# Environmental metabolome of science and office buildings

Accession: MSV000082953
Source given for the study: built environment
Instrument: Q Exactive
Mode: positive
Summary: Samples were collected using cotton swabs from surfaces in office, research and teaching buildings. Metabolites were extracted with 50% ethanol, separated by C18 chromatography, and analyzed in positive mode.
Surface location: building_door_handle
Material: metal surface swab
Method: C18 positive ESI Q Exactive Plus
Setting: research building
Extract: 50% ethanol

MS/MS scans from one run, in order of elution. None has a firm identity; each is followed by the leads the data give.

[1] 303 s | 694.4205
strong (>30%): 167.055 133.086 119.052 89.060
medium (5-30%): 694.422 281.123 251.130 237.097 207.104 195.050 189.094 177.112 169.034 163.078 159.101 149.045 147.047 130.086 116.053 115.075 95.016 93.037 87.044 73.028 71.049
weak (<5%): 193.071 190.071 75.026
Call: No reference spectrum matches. No formula scored well. Small ions: 159.101 C8H15O3+, 149.045 C5H9O5+, 130.086 C6H12NO2+, 115.075 C6H11O2+, 89.060 C4H9O2+, 87.044 C4H7O2+, 73.028 C3H5O2+, 71.049 C4H7O+. Possible markers: 89.060 (polyethylene glycol unit).

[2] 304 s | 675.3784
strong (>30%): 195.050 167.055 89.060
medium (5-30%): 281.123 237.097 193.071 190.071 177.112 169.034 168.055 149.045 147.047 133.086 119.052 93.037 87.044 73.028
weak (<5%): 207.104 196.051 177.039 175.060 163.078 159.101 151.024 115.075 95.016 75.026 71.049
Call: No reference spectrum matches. No formula scored well. Small ions: 168.055 C10H6N3+, 149.045 C5H9O5+, 89.060 C4H9O2+, 87.044 C4H7O2+, 73.028 C3H5O2+. Possible markers: 89.060 (polyethylene glycol unit).

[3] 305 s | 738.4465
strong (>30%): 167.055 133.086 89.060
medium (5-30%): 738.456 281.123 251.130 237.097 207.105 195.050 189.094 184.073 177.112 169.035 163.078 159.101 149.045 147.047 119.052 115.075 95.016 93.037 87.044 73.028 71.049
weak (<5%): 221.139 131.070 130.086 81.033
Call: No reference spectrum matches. No formula scored well. Small ions: 159.101 C8H15O3+, 115.075 C6H11O2+, 89.060 C4H9O2+, 87.044 C4H7O2+, 73.028 C3H5O2+, 71.049 C4H7O+. Possible markers: 89.060 (polyethylene glycol unit).

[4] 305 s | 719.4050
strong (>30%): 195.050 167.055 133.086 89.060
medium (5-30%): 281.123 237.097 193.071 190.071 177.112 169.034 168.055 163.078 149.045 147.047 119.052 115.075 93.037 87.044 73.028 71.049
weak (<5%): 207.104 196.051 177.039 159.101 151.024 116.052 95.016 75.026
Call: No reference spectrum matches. No formula scored well. Small ions: 168.055 C10H6N3+, 149.045 C5H9O5+, 115.075 C6H11O2+, 89.060 C4H9O2+, 87.044 C4H7O2+, 73.028 C3H5O2+, 71.049 C4H7O+. Possible markers: 89.060 (polyethylene glycol unit).

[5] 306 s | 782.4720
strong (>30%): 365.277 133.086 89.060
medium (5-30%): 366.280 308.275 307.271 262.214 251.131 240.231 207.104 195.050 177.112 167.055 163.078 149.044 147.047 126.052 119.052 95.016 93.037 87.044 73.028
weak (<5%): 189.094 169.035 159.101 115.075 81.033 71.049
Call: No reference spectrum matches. No formula scored well. Small ions: 149.044 C5H9O5+, 89.060 C4H9O2+, 87.044 C4H7O2+, 73.028 C3H5O2+. Possible markers: 89.060 (polyethylene glycol unit).

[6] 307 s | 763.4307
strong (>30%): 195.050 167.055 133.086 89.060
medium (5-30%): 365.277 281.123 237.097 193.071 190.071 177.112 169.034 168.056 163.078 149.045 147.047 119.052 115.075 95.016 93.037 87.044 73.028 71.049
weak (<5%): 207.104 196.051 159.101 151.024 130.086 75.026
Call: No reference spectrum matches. No formula scored well. Small ions: 149.045 C5H9O5+, 115.075 C6H11O2+, 89.060 C4H9O2+, 87.044 C4H7O2+, 73.028 C3H5O2+, 71.049 C4H7O+. Possible markers: 89.060 (polyethylene glycol unit).

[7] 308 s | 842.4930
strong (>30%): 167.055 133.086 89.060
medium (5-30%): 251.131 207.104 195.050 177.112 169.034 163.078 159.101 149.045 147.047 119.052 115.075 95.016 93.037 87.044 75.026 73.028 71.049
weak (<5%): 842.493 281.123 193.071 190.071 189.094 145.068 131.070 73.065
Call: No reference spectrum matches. No formula scored well. Small ions: 159.101 C8H15O3+, 149.045 C5H9O5+, 115.075 C6H11O2+, 89.060 C4H9O2+, 87.044 C4H7O2+, 73.028 C3H5O2+, 71.049 C4H7O+. Possible markers: 89.060 (polyethylene glycol unit).

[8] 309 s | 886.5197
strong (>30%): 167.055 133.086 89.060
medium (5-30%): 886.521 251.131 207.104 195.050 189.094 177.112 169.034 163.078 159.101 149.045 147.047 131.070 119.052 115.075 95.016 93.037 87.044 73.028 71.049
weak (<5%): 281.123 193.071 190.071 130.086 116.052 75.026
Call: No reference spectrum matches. No formula scored well. Small ions: 159.101 C8H15O3+, 149.045 C5H9O5+, 131.070 C6H11O3+, 115.075 C6H11O2+, 89.060 C4H9O2+, 87.044 C4H7O2+, 73.028 C3H5O2+, 71.049 C4H7O+. Possible markers: 89.060 (polyethylene glycol unit).

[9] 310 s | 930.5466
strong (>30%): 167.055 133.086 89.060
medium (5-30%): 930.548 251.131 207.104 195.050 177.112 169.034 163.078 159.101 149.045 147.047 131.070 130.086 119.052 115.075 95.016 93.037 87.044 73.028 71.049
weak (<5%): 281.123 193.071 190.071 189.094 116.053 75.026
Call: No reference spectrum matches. No formula scored well. Small ions: 159.101 C8H15O3+, 149.045 C5H9O5+, 131.070 C6H11O3+, 130.086 C6H12NO2+, 115.075 C6H11O2+, 89.060 C4H9O2+, 87.044 C4H7O2+, 73.028 C3H5O2+, 71.049 C4H7O+. Possible markers: 89.060 (polyethylene glycol unit).

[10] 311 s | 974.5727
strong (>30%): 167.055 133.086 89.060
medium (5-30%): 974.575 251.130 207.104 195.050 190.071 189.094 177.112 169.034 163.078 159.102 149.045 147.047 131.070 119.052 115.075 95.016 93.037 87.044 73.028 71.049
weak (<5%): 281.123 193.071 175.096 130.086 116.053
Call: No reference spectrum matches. No formula scored well. Small ions: 159.102 C8H15O3+, 149.045 C5H9O5+, 131.070 C6H11O3+, 115.075 C6H11O2+, 89.060 C4H9O2+, 87.044 C4H7O2+, 73.028 C3H5O2+, 71.049 C4H7O+. Possible markers: 89.060 (polyethylene glycol unit).

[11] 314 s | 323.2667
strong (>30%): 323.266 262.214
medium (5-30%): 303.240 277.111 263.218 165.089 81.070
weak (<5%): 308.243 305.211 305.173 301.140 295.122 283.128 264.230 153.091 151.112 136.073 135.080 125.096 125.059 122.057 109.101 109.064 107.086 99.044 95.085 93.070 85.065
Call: [M+Na]+ of C17H36N2O2; probably lauramidopropyl dimethylamine oxide, CCCCCCCCCCCC(=O)NCCC[N+](C)(C)[O-] or a near isomer. Likely class: Fatty Acyls. This ion alone may not settle the call.
Peaks: 81.070: C6H9+; 93.070: C7H9+; 95.085: C7H11+; 107.086: C8H11+; 165.089: C8H14NaO2+; 262.214: C15H29NNaO+ (C2H7NO lost); 264.230: C15H31NNaO+ (C2H5NO lost); 323.266: C17H36N2NaO2+ precursor

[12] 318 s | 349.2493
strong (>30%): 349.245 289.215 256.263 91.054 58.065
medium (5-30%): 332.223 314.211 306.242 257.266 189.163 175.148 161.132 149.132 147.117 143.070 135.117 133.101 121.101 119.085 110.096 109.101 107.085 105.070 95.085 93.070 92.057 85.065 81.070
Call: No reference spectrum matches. No formula scored well. Small ions: 161.132 C12H17+, 149.132 C11H17+, 147.117 C11H15+, 143.070 C7H11O3+, 135.117 C10H15+, 121.101 C9H13+, 119.085 C9H11+, 110.096 C7H12N+, 109.101 C8H13+, 107.085 C8H11+, 105.070 C8H9+, 95.085 C7H11+, 93.070 C7H9+, 91.054 C7H7+, 85.065 C5H9O+, 81.070 C6H9+, 58.065 C3H8N+. Possible markers: 91.054 (benzyl or tropylium).

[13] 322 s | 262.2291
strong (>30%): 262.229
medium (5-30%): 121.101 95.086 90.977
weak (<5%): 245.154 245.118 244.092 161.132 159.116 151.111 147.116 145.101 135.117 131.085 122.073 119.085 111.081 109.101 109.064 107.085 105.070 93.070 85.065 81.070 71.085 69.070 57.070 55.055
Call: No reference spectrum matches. No formula scored well. Small ions: 161.132 C12H17+, 159.116 C12H15+, 147.116 C11H15+, 145.101 C11H13+, 135.117 C10H15+, 131.085 C10H11+, 121.101 C9H13+, 119.085 C9H11+, 109.101 C8H13+, 107.085 C8H11+, 105.070 C8H9+, 95.086 C7H11+, 93.070 C7H9+, 81.070 C6H9+, 71.085 C5H11+, 69.070 C5H9+, 57.070 C4H9+, 55.055 C4H7+.

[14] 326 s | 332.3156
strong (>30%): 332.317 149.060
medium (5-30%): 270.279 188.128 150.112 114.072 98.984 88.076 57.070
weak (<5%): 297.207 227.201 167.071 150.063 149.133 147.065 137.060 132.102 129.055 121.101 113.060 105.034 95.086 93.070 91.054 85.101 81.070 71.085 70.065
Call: Tentative composition C19H42NO3+. This scan alone may not settle the call.

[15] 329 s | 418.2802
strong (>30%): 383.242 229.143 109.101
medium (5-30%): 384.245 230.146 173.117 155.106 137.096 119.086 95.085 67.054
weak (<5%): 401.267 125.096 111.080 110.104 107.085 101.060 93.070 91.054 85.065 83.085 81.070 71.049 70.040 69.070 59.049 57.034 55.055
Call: Tentative composition C21H40NO7+.
Peaks: 67.054: C5H7+; 81.070: C6H9+; 83.085: C6H11+; 95.085: C7H11+; 109.101: C8H13+; 119.086: C9H11+; 137.096: C9H13O+; 155.106: C9H15O2+; 173.117: C9H17O3+; 229.143: C12H21O4+; 383.242: C21H35O6+ (H2O + NH3 lost)

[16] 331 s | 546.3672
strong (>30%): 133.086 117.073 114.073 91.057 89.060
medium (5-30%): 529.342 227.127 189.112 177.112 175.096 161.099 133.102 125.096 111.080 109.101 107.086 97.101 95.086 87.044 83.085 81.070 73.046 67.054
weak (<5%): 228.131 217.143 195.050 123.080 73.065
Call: Tentative composition C25H56NO9S+. The call may need more than this one scan.
Peaks: 67.054: C5H7+; 73.065: C4H9O+; 81.070: C6H9+; 83.085: C6H11+; 87.044: C4H7O2+; 89.060: C4H9O2+; 91.057: C4H11S+; 95.086: C7H11+; 97.101: C7H13+; 107.086: C8H11+; 109.101: C8H13+; 111.080: C7H11O+; 117.073: C6H13S+; 123.080: C8H11O+; 125.096: C8H13O+; 161.099: C8H17OS+; 175.096: C8H15O4+; 189.112: C9H17O4+; 195.050: C6H11O7+; 217.143: C11H21O4+; 227.127: C12H19O4+
Possible structures for C25H52O9S [M+NH4]+ (probability): 31% CCCCCCCCCCCCCCCOCCOCCOCCOCCOCCOS(=O)(=O)O; 69% something else

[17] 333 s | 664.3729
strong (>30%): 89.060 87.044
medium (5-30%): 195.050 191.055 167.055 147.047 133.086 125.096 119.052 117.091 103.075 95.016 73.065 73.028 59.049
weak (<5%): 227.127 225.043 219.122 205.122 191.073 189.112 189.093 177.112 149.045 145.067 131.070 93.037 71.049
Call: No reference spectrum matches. Candidate ion formulas, none certain: C32H58NO11S+ (97% of fragment height). Small ions: 125.096 C8H13O+, 117.091 C6H13O2+, 103.075 C5H11O2+, 89.060 C4H9O2+, 87.044 C4H7O2+, 73.065 C4H9O+, 73.028 C3H5O2+, 59.049 C3H7O+. Possible markers: 89.060 (polyethylene glycol unit).

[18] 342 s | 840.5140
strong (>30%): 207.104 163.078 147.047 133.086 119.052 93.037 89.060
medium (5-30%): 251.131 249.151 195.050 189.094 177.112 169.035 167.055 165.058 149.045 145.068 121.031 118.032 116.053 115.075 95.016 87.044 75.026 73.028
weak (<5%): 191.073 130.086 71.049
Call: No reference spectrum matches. No formula scored well. Small ions: 149.045 C5H9O5+, 115.075 C6H11O2+, 89.060 C4H9O2+, 87.044 C4H7O2+, 73.028 C3H5O2+. Possible markers: 89.060 (polyethylene glycol unit).

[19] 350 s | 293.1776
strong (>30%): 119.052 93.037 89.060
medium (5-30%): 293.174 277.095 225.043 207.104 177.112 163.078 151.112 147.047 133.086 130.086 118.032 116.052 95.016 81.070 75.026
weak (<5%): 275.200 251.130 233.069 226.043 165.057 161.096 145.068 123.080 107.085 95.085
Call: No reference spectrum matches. No formula scored well. Small ions: 89.060 C4H9O2+, 81.070 C6H9+. Possible markers: 89.060 (polyethylene glycol unit).
